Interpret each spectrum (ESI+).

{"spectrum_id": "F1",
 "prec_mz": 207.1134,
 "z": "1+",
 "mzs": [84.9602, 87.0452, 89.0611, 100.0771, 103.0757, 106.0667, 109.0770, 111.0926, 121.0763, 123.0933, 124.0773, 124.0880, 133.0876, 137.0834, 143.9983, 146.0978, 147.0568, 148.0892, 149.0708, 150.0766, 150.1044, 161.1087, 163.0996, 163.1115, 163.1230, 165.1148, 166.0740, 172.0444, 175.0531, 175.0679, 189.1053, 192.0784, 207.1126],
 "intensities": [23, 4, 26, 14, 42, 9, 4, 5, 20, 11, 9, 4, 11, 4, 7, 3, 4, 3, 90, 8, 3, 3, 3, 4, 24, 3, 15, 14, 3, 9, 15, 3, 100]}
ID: C11H15N2O2+; most likely C11H14N2O2 as [M+H]+. No structure assigned. RT 3.7 min.
Peak assignments: 207.1126 C11H15N2O2+ precursor; 166.0740 C8H10N2O2+•; 163.1230 C10H15N2+ (CO2 lost); 149.0708 C8H9N2O+ (C3H6O lost); 121.0763 C7H9N2+ (C4H6O2 lost); 111.0926 C6H11N2+ (C5H4O2 lost); 109.0770 C6H9N2+ (C5H6O2 lost); 103.0757 C5H11O2+ (C6H4N2 lost); 87.0452 C4H7O2+ (C7H8N2 lost)

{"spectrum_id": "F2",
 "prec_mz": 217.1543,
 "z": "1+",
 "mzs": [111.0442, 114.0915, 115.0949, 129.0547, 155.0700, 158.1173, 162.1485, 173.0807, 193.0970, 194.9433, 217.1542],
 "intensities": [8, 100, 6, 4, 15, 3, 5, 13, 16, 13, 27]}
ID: C10H21N2O3+; most likely C10H20N2O3 as [M+H]+. No structure assigned. RT 1.5 min.
Peak assignments: 217.1542 C10H21N2O3+ precursor; 162.1485 C8H20NO2+ (C2HNO lost); 129.0547 C6H9O3+ (C4H12N2 lost); 114.0915 C6H12NO+ (C4H9NO2 lost); 111.0442 C6H7O2+ (C4H14N2O lost)

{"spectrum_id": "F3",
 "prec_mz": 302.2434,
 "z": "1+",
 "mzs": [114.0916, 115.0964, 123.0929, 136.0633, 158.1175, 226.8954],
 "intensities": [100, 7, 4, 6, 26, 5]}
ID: Formula candidates: C15H32N3O3+ (score 0.39, explains 57%). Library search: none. RT 1.7 min.

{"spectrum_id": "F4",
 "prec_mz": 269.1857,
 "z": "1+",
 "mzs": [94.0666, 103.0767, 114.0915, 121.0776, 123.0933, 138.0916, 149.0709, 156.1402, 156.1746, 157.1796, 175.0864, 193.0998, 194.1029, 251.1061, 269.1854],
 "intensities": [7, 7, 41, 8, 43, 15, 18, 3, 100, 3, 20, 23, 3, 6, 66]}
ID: The ion is C14H25N2O3+. A better scan would help confirm this. RT 1.5 min.
Peak assignments: 269.1854 C14H25N2O3+ precursor; 156.1746 C10H22N+ (C4H3NO3 lost); 138.0916 C8H12NO+ (C6H13NO2 lost); 114.0915 C6H12NO+ (C8H13NO2 lost)

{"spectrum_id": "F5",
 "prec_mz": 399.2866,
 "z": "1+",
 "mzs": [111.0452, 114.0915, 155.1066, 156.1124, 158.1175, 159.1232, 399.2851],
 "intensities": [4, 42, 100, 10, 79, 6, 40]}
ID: Ion formula probably C21H39N2O5+. RT 1.8 min.
Peak assignments: 399.2851 C21H39N2O5+ precursor; 158.1175 C8H16NO2+; 155.1066 C9H15O2+; 114.0915 C6H12NO+; 111.0452 C6H7O2+

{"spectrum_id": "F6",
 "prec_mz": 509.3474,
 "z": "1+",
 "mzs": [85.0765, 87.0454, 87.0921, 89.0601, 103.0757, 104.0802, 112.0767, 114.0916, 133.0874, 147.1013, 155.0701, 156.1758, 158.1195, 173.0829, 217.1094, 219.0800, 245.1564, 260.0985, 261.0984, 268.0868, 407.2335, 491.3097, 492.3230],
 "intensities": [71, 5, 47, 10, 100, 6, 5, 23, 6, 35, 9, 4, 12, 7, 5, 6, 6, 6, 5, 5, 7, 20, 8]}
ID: Low-mass fragments fit 89.0601 C4H9O2+, 87.0921 C4H11N2+, 85.0765 C4H9N2+. Formula candidates: C30H45N4O3+ (score 0.19, explains 74%). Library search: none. RT 3.8 min.

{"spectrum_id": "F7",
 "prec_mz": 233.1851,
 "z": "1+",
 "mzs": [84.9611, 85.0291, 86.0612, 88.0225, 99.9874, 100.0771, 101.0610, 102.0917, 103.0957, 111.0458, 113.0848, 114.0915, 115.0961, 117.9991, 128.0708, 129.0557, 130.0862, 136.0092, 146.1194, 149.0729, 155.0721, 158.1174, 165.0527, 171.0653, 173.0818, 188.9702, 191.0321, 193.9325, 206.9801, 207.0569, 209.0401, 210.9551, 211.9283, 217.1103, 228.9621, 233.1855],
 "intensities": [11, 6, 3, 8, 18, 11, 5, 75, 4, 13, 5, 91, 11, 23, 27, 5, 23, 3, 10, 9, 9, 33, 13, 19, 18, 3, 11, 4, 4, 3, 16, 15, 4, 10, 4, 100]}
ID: C11H25N2O3+; most likely C11H24N2O3 as [M+H]+. No structure assigned. RT 1.2 min.
Peak assignments: 233.1855 C11H25N2O3+ precursor; 158.1174 C8H16NO2+ (C3H9NO lost); 130.0862 C6H12NO2+ (C5H13NO lost); 128.0708 C6H10NO2+ (C5H15NO lost); 114.0915 C6H12NO+ (C5H13NO2 lost); 102.0917 C5H12NO+ (C6H13NO2 lost); 85.0291 C4H5O2+ (C7H20N2O lost)

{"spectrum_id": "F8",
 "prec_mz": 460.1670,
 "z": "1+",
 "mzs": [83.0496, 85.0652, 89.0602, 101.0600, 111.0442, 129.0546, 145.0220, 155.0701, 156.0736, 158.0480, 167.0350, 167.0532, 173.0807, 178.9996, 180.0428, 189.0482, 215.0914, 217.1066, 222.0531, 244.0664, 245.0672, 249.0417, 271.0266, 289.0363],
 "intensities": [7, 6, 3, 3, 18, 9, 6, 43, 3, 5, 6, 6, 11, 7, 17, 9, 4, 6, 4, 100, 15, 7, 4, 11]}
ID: Low-mass fragments fit 85.0652 C5H9O+, 83.0496 C5H7O+. No confident formula. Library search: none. RT 4.1 min.

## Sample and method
Organism or sample type: Homo sapiens
Instrument: Q Exactive
Study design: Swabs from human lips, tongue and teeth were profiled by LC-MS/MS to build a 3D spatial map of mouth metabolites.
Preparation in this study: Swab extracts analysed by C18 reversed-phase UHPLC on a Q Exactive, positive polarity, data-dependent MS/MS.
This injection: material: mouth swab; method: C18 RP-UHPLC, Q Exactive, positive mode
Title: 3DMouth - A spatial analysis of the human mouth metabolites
